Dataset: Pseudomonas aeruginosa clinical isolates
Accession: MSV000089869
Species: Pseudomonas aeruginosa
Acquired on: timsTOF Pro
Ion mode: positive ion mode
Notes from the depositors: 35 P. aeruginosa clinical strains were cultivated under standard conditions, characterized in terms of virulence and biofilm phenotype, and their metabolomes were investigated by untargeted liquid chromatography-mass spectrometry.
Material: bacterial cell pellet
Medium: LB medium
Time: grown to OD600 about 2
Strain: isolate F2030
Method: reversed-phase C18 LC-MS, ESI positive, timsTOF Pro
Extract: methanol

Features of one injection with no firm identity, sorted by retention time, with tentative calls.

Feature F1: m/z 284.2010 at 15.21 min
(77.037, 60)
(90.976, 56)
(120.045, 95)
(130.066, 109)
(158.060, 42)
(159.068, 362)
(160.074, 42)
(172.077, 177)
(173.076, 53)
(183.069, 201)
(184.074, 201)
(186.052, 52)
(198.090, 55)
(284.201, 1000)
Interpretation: Fragments with one fitting formula: 130.066 C9H8N+. Commonly read as 130.066 (indole methylene), though other structures fit. No confident formula. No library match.

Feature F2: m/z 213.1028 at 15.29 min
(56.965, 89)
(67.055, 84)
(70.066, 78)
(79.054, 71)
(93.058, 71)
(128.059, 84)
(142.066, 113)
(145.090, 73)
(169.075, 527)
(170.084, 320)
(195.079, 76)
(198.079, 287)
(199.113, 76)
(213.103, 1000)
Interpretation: Likely formula C13H12N2O ([M+H]+, ion C13H13N2O+). (p = 0.89).
Structure candidates for C13H12N2O [M+H]+, most likely first: Harmine, COc1ccc2c(c1)[nH]c1c(C)nccc12, p=0.35 | 6-Methoxyharman, COc1ccc2[nH]c3c(C)nccc3c2c1, p=0.10 | none of these, p=0.55
Peaks: 67.055 = C5H7+ (loss of C8H6N2O) | 70.066 = C4H8N+ (loss of C9H5NO) | 79.054 = C6H7+ (loss of C7H6N2O) | 93.058 = C6H7N+• | 142.066 = C10H8N+ (loss of C3H5NO) | 169.075 = C11H9N2+ (loss of C2H4O) | 170.084 = C11H10N2+• | 198.079 = C12H10N2O+• | 213.103 = C13H13N2O+ precursor

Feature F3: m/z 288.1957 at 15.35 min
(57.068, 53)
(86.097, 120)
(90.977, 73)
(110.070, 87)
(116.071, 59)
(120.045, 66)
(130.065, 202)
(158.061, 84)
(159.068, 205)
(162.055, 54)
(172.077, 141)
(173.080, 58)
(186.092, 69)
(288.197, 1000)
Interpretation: Ion formula C18H26NO2+; adduct and structure open.

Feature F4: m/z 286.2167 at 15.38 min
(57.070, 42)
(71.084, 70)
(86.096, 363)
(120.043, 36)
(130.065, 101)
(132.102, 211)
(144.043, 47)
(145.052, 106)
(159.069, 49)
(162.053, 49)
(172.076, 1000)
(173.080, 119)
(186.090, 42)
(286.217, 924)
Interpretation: Likely formula C19H27NO ([M+H]+, ion C19H28NO+). (p = 0.89).
Peaks: 57.070 = C4H9+ | 86.096 = C5H12N+ | 130.065 = C9H8N+ (loss of C10H20O) | 145.052 = C9H7NO+• | 172.076 = C11H10NO+ (loss of C8H18) | 286.217 = C19H28NO+ precursor

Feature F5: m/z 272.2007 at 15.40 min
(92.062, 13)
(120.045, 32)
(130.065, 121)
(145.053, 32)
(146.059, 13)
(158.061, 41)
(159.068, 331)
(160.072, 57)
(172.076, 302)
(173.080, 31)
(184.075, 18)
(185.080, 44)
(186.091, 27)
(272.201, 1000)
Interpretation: [M+H]+ of C18H25NO; best candidate, uncertain: 2-Nonylquinolin-4(1h)-One, CCCCCCCCCc1cc(=O)c2ccccc2[nH]1. (p = 0.54).
Structure candidates for C18H25NO [M+H]+, most likely first: 2-Nonylquinolin-4(1h)-One, CCCCCCCCCc1cc(=O)c2ccccc2[nH]1, p=0.54 | 3-methyl-2-octyl-1H-quinolin-4-one, CCCCCCCCc1[nH]c2ccccc2c(=O)c1C, p=0.04 | none of these, p=0.42
Peaks: 120.045 = C7H6NO+ (loss of C11H20) | 130.065 = C9H8N+ (loss of C9H18O) | 158.061 = C10H8NO+ (loss of C8H18) | 159.068 = C10H9NO+• | 172.076 = C11H10NO+ (loss of C7H16) | 186.091 = C12H12NO+ (loss of C6H14) | 272.201 = C18H26NO+ precursor

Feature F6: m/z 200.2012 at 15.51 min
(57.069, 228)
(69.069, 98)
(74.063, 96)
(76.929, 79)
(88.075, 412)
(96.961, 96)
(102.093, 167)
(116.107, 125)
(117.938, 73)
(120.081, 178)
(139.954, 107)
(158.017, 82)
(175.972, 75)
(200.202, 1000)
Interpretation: Likely formula C12H25NO ([M+H]+, ion C12H26NO+).

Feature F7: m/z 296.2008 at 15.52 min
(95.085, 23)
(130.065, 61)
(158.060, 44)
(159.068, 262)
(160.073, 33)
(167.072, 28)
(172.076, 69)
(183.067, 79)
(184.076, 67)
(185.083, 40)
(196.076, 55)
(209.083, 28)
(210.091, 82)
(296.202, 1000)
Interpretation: Tentative composition C20H26NO+. (p = 0.81).
Peaks: 95.085 = C7H11+ | 130.065 = C9H8N+ (loss of C11H18O) | 158.060 = C10H8NO+ (loss of C10H18) | 159.068 = C10H9NO+• | 167.072 = C12H9N+• | 172.076 = C11H10NO+ (loss of C9H16) | 183.067 = C12H9NO+• | 184.076 = C12H10NO+ (loss of C8H16) | 185.083 = C12H11NO+• | 196.076 = C13H10NO+ (loss of C7H16) | 210.091 = C14H12NO+ (loss of C6H14) | 296.202 = C20H26NO+ precursor

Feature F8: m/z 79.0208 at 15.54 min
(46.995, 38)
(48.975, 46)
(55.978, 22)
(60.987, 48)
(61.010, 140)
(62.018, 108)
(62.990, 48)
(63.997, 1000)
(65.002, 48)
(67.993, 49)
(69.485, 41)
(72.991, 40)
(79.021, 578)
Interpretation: [M+H]+ of C2H6OS, probably Dimethyl sulfoxide, C[S+](C)[O-]. (p = 0.78).
Structure candidates for C2H6OS [M+H]+, most likely first: Dimethyl sulfoxide, C[S+](C)[O-], p=0.78 | none of these, p=0.22
Peaks: 48.975 = HOS+ (loss of C2H6) | 61.010 = C2H5S+ (loss of H2O) | 62.990 = CH3OS+ (loss of CH4) | 79.021 = C2H7OS+ precursor

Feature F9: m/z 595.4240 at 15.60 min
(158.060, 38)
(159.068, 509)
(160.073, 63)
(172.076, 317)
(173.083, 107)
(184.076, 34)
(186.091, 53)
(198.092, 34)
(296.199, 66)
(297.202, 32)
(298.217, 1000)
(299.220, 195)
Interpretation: Tentative composition C40H55N2O2+. (p = 0.62).
Peaks: 159.068 = C10H9NO+• | 172.076 = C11H10NO+ | 173.083 = C11H11NO+• | 186.091 = C12H12NO+ | 298.217 = C20H28NO+

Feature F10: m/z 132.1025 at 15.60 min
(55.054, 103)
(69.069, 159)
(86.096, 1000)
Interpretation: Likely formula C6H13NO2 ([M+H]+, ion C6H14NO2+). (p = 1.00).
Structure candidates for C6H13NO2 [M+H]+, most likely first: Leucine, CC(C)CC(N)C(=O)O, p=0.26 | Isoleucine, CCC(C)C(N)C(=O)O, p=0.08 | none of these, p=0.66
Peaks: 55.054 = C4H7+ (loss of C2H7NO2) | 86.096 = C5H12N+ (loss of CH2O2)

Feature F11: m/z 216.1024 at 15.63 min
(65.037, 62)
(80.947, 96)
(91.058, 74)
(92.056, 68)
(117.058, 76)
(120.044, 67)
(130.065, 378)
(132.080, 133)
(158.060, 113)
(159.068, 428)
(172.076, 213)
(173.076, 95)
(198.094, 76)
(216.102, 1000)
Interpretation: Likely formula C13H13NO2 ([M+H]+, ion C13H14NO2+). A better scan would help confirm this. (p = 0.75).
Peaks: 117.058 = C8H7N+• | 120.044 = C7H6NO+ (loss of C6H8O) | 130.065 = C9H8N+ (loss of C4H6O2) | 158.060 = C10H8NO+ (loss of C3H6O) | 159.068 = C10H9NO+• | 172.076 = C11H10NO+ (loss of C2H4O) | 216.102 = C13H14NO2+ precursor

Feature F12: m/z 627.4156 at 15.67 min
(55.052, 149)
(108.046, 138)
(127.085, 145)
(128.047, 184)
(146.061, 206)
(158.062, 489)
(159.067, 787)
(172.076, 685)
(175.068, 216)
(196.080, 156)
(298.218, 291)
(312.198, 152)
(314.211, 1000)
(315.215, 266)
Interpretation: Tentative composition C40H55N2O4+. (p = 0.58).
Peaks: 159.067 = C10H9NO+• | 172.076 = C11H10NO+ | 314.211 = C20H28NO2+

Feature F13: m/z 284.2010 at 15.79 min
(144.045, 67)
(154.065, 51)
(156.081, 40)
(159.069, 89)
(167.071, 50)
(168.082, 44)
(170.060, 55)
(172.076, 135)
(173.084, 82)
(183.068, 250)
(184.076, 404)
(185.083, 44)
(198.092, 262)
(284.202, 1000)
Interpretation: Candidate ion formulas, none certain: C19H26NO+ 0.83. Top candidate: [M+H]+ of C19H25NO. Under C19H26NO+: main product ions: 198.092 C13H12NO+, 184.076 C12H10NO+, 172.076 C11H10NO+, 170.060 C11H8NO+, 156.081 C11H10N+, 154.065 C11H8N+, 144.045 C9H6NO+. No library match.

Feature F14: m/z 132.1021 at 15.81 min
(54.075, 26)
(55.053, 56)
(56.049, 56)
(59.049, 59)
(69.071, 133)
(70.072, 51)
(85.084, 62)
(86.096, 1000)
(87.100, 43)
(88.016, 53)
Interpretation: Likely formula C6H13NO2 ([M+H]+, ion C6H14NO2+). A better scan would help confirm this. (p = 0.93).
Structure candidates for C6H13NO2 [M+H]+, most likely first: Leucine, CC(C)CC(N)C(=O)O, p=0.47 | Isoleucine, CCC(C)C(N)C(=O)O, p=0.07 | none of these, p=0.46
Peaks: 56.049 = C3H6N+ (loss of C3H8O2) | 59.049 = C3H7O+ (loss of C3H7NO) | 86.096 = C5H12N+ (loss of CH2O2)

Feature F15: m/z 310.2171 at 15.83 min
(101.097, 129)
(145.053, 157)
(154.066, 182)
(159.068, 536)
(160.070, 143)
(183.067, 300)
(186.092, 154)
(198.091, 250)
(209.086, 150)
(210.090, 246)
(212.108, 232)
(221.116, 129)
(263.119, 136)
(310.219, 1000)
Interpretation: Fragments with one fitting formula: 101.097 C6H13O+. No confident formula. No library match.
